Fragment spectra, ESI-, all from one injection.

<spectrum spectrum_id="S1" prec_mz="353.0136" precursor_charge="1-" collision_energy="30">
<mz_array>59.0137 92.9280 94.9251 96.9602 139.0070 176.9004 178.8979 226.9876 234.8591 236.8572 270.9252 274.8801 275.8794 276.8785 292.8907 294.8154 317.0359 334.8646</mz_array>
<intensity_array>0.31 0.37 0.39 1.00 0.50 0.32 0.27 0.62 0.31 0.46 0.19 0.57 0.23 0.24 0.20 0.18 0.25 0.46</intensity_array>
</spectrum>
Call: Reads as inorganic or metal-containing ion. Confidence 0.80. tR 0.8 min.

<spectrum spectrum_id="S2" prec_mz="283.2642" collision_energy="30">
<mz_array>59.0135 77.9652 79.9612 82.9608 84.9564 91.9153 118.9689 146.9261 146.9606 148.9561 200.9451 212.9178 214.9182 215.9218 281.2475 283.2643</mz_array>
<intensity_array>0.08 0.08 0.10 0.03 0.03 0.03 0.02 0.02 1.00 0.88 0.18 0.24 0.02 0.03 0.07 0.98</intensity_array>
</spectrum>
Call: Reads as inorganic or metal-containing ion. Confidence 0.80. tR 0.8 min.

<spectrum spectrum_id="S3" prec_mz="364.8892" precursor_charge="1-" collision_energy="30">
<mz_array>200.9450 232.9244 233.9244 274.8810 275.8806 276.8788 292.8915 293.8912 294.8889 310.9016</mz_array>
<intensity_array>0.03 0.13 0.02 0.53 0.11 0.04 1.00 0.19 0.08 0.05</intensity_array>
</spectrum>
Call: Reads as inorganic or metal-containing ion. Confidence 0.80. tR 0.8 min.

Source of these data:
Sample origin: Homo sapiens
Instrument: Thermo Q Exactive Orbitrap
Clinical group: healthy control
Treatment: placebo
Material: blood serum
Sample: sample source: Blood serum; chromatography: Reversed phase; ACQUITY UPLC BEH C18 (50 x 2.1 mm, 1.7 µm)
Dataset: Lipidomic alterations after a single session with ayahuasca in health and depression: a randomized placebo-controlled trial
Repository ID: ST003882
